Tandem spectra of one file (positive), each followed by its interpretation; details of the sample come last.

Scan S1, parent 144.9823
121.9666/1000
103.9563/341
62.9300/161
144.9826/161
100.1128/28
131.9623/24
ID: Reads as inorganic or metal-containing ion. Estimated probability 0.80. Observed at 1487 s. Energy setting: 35.

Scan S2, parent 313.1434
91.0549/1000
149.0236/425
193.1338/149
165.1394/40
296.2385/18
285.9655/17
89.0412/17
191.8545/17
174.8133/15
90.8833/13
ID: Likely Benzyl butyl phthalate, CCCCOC(=O)c1ccccc1C(=O)OCc1ccccc1 or a close isomer (C19H20O4, [M+H]+). Estimated probability 0.86. Observed at 1441 s. Energy setting: 35.
Structure candidates for C19H20O4 [M+H]+, most likely first: Benzyl butyl phthalate, CCCCOC(=O)c1ccccc1C(=O)OCc1ccccc1, p=0.86 | something else, p=0.14
Annotated peaks: 91.0549 = C7H7+ | 149.0236 = C8H5O3+

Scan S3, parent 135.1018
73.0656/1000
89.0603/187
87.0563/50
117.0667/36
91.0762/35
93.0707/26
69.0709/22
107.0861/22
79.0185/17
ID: Tentatively 2-(2-Ethoxyethoxy)ethanol, CCOCCOCCO or a related isomer (C6H14O3, [M+H]+). Class: Organooxygen compounds. Estimated probability 0.52. Observed at 1460 s. Energy setting: 35.
Structure candidates for C6H14O3 [M+H]+, most likely first: 2-(2-Ethoxyethoxy)ethanol, CCOCCOCCO, p=0.47 | something else, p=0.53
Annotated peaks: 73.0656 = C4H9O+ loss of C2H6O2 | 89.0603 = C4H9O2+ loss of C2H6O

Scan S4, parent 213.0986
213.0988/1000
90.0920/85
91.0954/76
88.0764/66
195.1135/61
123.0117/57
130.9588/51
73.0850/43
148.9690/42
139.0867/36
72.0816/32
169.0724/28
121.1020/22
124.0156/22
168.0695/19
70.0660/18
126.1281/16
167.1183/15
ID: Ion formula C7H18NO4S+; adduct and structure open. The selected precursor is its M+1 isotope peak. Observed at 1477 s. Energy setting: 35.

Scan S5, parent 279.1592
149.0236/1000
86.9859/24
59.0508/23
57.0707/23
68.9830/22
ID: Tentatively Diisobutyl phthalate, CC(C)COC(=O)c1ccccc1C(=O)OCC(C)C or a related isomer (C16H22O4, [M+H]+). Class: Benzene and substituted derivatives. Estimated probability 0.52. Observed at 1441 s. Energy setting: 35.
Structure candidates for C16H22O4 [M+H]+, most likely first: Dibutyl phthalate, CCCCOC(=O)c1ccccc1C(=O)OCCCC, p=0.30 | Diisobutyl phthalate, CC(C)COC(=O)c1ccccc1C(=O)OCC(C)C, p=0.08 | MEHP, CCCCC(CC)COC(=O)c1ccccc1C(=O)O, p=0.04 | something else, p=0.58
Annotated peaks: 149.0236 = C8H5O3+

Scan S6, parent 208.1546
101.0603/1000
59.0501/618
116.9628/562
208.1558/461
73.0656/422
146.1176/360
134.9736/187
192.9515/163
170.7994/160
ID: Tentative composition C9H22NO4+. Estimated probability 0.65. The spectrum may be mixed. Observed at 1465 s. Energy setting: 35.
Annotated peaks: 59.0501 = C3H7O+ | 73.0656 = C4H9O+ | 101.0603 = C5H9O2+ | 208.1558 = precursor

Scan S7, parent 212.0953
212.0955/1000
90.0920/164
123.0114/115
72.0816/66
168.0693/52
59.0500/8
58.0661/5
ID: Ion formula C7H18NO4S+; adduct and structure open. Class: Organic sulfonic acids and derivatives. Estimated probability 1.00. Observed at 1477 s. Energy setting: 35.
Structure candidates for C7H17NO4S [M+H]+, most likely first: C[N+](C)(CCO)CCCS(=O)(=O)[O-], p=0.30 | something else, p=0.70
Annotated peaks: 59.0500 = C3H7O+ | 72.0816 = C4H10N+ | 90.0920 = C4H12NO+ | 123.0114 = C3H7O3S+ loss of C4H11NO | 168.0693 = C5H14NO3S+ loss of C2H4O | 212.0955 = precursor

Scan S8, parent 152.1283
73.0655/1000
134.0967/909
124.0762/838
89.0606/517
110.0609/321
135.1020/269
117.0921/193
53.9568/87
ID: Tentatively 2-(2-Ethoxyethoxy)ethanol, CCOCCOCCO or a related isomer (C6H14O3, [M+NH4]+). Observed at 1441 s. Energy setting: 35.

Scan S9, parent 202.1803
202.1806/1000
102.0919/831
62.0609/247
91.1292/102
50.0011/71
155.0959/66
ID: Likely 4-Hydroxy-1-(2-hydroxyethyl)-2,2,6,6-tetramethylpiperidine, CC1(C)CC(O)CC(C)(C)N1CCO (C11H23NO2, [M+H]+). Estimated probability 0.81. Observed at 1465 s. Energy setting: 35.
Structure candidates for C11H23NO2 [M+H]+, most likely first: 4-Hydroxy-1-(2-hydroxyethyl)-2,2,6,6-tetramethylpiperidine, CC1(C)CC(O)CC(C)(C)N1CCO, p=0.81 | something else, p=0.19
Annotated peaks: 62.0609 = C2H8NO+ | 102.0919 = C5H12NO+ | 202.1806 = precursor

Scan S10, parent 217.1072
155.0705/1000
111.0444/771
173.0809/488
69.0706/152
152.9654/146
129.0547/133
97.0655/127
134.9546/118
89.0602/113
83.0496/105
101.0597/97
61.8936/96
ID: Tentatively Lactone G (AA-DEG), O=C1CCCCC(=O)OCCOCCO1 or a related isomer (C10H16O5, [M+H]+). Estimated probability 0.65. Observed at 1448 s. Energy setting: 35.
Structure candidates, most likely first: Lactone G (AA-DEG), O=C1CCCCC(=O)OCCOCCO1 as [M+H]+, p=0.32 | bis(2-hydroxyethyl) hexanedioate, O=C(CCCCC(=O)OCCO)OCCO as [M+H-H2O]+, p=0.07 | 6-[2-(2-hydroxyethoxy)ethoxy]-6-oxohexanoic acid, O=C(O)CCCCC(=O)OCCOCCO as [M+H-H2O]+, p=0.06 | something else, p=0.55
Annotated peaks: 69.0706 = C5H9+ | 83.0496 = C5H7O+ | 89.0602 = C4H9O2+ | 97.0655 = C6H9O+ | 101.0597 = C5H9O2+ | 111.0444 = C6H7O2+ | 129.0547 = C6H9O3+ loss of C4H8O2 | 155.0705 = C8H11O3+ loss of C2H6O2 | 173.0809 = C8H13O4+ loss of C2H4O

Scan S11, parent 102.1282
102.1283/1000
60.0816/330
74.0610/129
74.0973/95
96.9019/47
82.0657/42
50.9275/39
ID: Ion formula C6H16N+; adduct and structure open. Class: Organonitrogen compounds. This scan alone may not settle the call. Estimated probability 0.98. Observed at 1470 s. Energy setting: 35.
Annotated peaks: 60.0816 = C3H10N+ loss of C3H6 | 74.0973 = C4H12N+ loss of C2H4 | 102.1283 = precursor

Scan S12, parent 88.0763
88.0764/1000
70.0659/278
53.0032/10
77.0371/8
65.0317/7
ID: C4H10NO+; most likely C4H9NO as [M+H]+. No structure assigned. Estimated probability 0.78. The spectrum may be mixed. Observed at 1470 s. Energy setting: 35.
Structure candidates for C4H9NO [M+H]+, most likely first: 2-(1-Aziridinyl)ethanol, OCCN1CC1, p=0.28 | (1-methylaziridin-2-yl)methanol, CN1CC1CO, p=0.07 | 1-(methylamino)prop-2-en-1-ol, C=CC(O)NC, p=0.06 | something else, p=0.59
Annotated peaks: 70.0659 = C4H8N+ loss of H2O | 88.0764 = precursor

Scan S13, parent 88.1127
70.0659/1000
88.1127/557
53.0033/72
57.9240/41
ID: Tentative composition C5H14N+. The spectrum may be mixed. Observed at 1443 s. Energy setting: 35.

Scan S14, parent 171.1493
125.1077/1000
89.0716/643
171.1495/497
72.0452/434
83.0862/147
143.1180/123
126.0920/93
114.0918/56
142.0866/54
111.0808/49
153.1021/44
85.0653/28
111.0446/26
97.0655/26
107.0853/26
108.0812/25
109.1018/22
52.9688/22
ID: C9H19N2O+; most likely C9H18N2O as [M+H]+. No structure assigned. Estimated probability 0.85. Observed at 1455 s. Energy setting: 35.
Annotated peaks: 72.0452 = C3H6NO+ loss of C6H13N | 83.0862 = C6H11+ loss of C3H8N2O | 89.0716 = C3H9N2O+ loss of C6H10 | 111.0808 = C7H11O+ loss of C2H8N2 | 114.0918 = C6H12NO+ loss of C3H7N | 125.1077 = C7H13N2+ loss of C2H6O | 126.0920 = C7H12NO+ loss of C2H7N | 143.1180 = C7H15N2O+ loss of C2H4 | 171.1495 = precursor

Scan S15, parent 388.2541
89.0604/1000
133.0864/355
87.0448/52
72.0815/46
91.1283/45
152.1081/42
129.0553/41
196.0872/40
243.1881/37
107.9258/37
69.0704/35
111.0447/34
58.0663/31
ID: Likely Octaethylene glycol, OCCOCCOCCOCCOCCOCCOCCOCCO (C16H34O9, [M+NH4]+). Class: Organooxygen compounds. Estimated probability 0.88. Observed at 1463 s. Energy setting: 35.
Structure candidates for C16H34O9 [M+NH4]+, most likely first: Octaethylene glycol, OCCOCCOCCOCCOCCOCCOCCOCCO, p=0.88 | something else, p=0.12
Annotated peaks: 87.0448 = C4H7O2+ | 89.0604 = C4H9O2+ | 129.0553 = C6H9O3+ | 133.0864 = C6H13O3+ | 152.1081 = C9H14NO+

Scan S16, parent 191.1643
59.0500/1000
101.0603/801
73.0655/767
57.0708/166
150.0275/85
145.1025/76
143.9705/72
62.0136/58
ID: Tentative composition C10H23O3+. Estimated probability 0.74. Observed at 1460 s. Energy setting: 35.
Annotated peaks: 57.0708 = C4H9+ | 59.0500 = C3H7O+ | 73.0655 = C4H9O+ | 101.0603 = C5H9O2+ loss of C5H14O

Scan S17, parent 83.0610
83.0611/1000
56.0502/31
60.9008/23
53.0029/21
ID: Tentative composition C4H7N2+. Observed at 1445 s. Energy setting: 35.

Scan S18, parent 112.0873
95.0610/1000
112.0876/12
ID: Likely Histamine, NCCc1c[nH]cn1 (C5H9N3, [M+H]+). Class: Organonitrogen compounds. This scan alone may not settle the call. Estimated probability 0.90. Observed at 1453 s. Energy setting: 35.
Structure candidates for C5H9N3 [M+H]+, most likely first: Histamine, NCCc1c[nH]cn1, p=0.90 | something else, p=0.10
Annotated peaks: 95.0610 = C5H7N2+ loss of NH3 | 112.0876 = precursor

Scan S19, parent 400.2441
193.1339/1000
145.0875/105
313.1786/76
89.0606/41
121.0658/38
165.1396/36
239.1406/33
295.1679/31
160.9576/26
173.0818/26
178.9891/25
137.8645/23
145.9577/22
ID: Formula candidates: C19H34N3O6+, score 0.30; C17H39NO7P+, score 0.19. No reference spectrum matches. Observed at 1443 s. Energy setting: 35.

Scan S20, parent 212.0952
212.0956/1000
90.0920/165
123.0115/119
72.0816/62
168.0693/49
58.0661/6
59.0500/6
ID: Ion formula C7H18NO4S+; adduct and structure open. Class: Organic sulfonic acids and derivatives. Estimated probability 1.00. Observed at 1433 s. Energy setting: 35.
Structure candidates for C7H17NO4S [M+H]+, most likely first: C[N+](C)(CCO)CCCS(=O)(=O)[O-], p=0.30 | something else, p=0.70
Annotated peaks: 72.0816 = C4H10N+ | 90.0920 = C4H12NO+ | 123.0115 = C3H7O3S+ loss of C4H11NO | 168.0693 = C5H14NO3S+ loss of C2H4O | 212.0956 = precursor

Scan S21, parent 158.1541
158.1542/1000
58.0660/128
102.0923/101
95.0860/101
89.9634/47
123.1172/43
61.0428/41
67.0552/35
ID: Tentative composition C9H20NO+. Estimated probability 0.90. Observed at 1448 s. Energy setting: 35.
Structure candidates for C9H19NO [M+H]+, most likely first: 2,2,6,6-Tetramethyl-4-piperidinol, CC1(C)CC(O)CC(C)(C)N1, p=0.20 | something else, p=0.80
Annotated peaks: 58.0660 = C3H8N+ | 67.0552 = C5H7+ loss of C4H13NO | 95.0860 = C7H11+ loss of C2H9NO | 102.0923 = C5H12NO+ loss of C4H8 | 123.1172 = C9H15+ loss of H2O + NH3 | 158.1542 = precursor

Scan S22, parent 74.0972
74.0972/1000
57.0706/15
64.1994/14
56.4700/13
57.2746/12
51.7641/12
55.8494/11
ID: Ion formula C4H12N+; adduct and structure open. Possibly formed in the source. Observed at 1436 s. Energy setting: 35.

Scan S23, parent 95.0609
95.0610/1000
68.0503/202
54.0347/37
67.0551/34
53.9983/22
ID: C5H7N2+; most likely C5H6N2 as [M+H]+. No structure assigned. Estimated probability 0.75. Observed at 1460 s. Energy setting: 35.
Structure candidates for C5H6N2 [M+H]+, most likely first: 2-methylpyrazine, Cc1cnccn1, p=0.09 | 1-Vinylimidazole, C=Cn1ccnc1, p=0.07 | something else, p=0.84
Annotated peaks: 54.0347 = C3H4N+ loss of C2H3N | 68.0503 = C4H6N+ loss of HCN | 95.0610 = precursor

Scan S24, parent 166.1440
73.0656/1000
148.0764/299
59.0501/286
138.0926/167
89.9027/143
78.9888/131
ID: Tentative composition C7H20NO3+. Estimated probability 0.57. Observed at 1439 s. Energy setting: 35.
Annotated peaks: 59.0501 = C3H7O+ | 73.0656 = C4H9O+ loss of C3H11NO2

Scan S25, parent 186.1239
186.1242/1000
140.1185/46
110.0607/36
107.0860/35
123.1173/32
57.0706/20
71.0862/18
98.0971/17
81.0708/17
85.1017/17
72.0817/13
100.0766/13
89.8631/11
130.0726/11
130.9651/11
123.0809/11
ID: Tentative composition C8H16N3O2+. This scan alone may not settle the call. Estimated probability 0.76. Observed at 1446 s. Energy setting: 35.
Annotated peaks: 57.0706 = C4H9+ | 71.0862 = C5H11+ | 72.0817 = C4H10N+ | 81.0708 = C6H9+ | 85.1017 = C6H13+ | 98.0971 = C6H12N+ loss of C2H4N2O2 | 100.0766 = C5H10NO+ loss of C3H6N2O | 110.0607 = C6H8NO+ loss of C2H8N2O | 140.1185 = C7H14N3+ loss of CH2O2 | 186.1242 = precursor

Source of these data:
Source: Mus musculus
MS platform: Thermo Q Exactive Orbitrap
Study design: Primary NK cells from human blood and mouse spleen were profiled by metabolomics either freshly isolated or after 3 days of IL-2/IL-15 culture. The design compares naive and cytokine-activated NK cells.
Treatment: IL-2 and IL-15 stimulation
Material: primary NK cells from spleen
Project: Primary human and mouse NK cell metabolomics
